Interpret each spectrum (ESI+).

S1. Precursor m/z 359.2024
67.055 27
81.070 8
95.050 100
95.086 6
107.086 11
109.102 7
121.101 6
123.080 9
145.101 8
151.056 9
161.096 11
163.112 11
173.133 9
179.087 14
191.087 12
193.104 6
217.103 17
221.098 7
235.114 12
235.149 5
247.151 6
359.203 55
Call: Fragments with one fitting formula: 173.133 C13H17+, 163.112 C11H15O+, 145.101 C11H13+, 123.080 C8H11O+, 121.101 C9H13+, 109.102 C8H13+, 107.086 C8H11+, 95.086 C7H11+, 95.050 C6H7O+, 81.070 C6H9+. RT 559 s.

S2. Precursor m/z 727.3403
205.095 4 C9H14N2NaO2+
294.142 12
363.162 5
377.147 5
391.195 20
460.217 8 C20H31N5NaO6+
474.199 14 C22H28N5O7+
513.246 5
541.242 7
584.284 18 C31H39N5NaO5+ loss of C6H9NO3
591.197 4
630.289 18 C32H41N5NaO7+ loss of C5H7NO
638.040 4
699.579 4
703.701 4
708.534 4
708.731 8
712.774 4
712.951 4
717.891 18
722.205 7
727.341 100 precursor
Call: Ion C37H48N6NaO8+, likely [M+Na]+ of C37H48N6O8; structure open. Estimated probability 0.84. RT 561 s.
Chance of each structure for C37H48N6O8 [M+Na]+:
Antibiotic A-54556B, CC=CC=CC=CC(=O)NC(Cc1ccccc1)C(=O)NC1COC(=O)C2CCCN2C(=O)C(C)NC(=O)C(C)N(C)C(=O)C2CCCN2C1=O, p=0.46
none of these, p=0.54

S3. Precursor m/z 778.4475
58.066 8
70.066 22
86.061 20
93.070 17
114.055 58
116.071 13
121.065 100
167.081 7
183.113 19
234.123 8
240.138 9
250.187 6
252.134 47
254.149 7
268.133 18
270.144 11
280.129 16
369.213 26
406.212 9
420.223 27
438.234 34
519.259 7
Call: Fragments with one fitting formula: 167.081 C8H11N2O2+, 121.065 C8H9O+, 116.071 C5H10NO2+, 114.055 C5H8NO2+, 93.070 C7H9+, 86.061 C4H8NO+, 70.066 C4H8N+. Commonly read as 70.066 (proline immonium), though other structures fit. RT 561 s.

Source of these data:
Instrument: Q Exactive HF
Preparation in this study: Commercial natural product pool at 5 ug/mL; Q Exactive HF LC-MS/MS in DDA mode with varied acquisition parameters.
Material: commercial natural products pool
Dose: 5 ug/mL
Method: DDA, Top 5
Title: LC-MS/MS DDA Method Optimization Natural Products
Tags: Natural compounds, Parameters, DDA
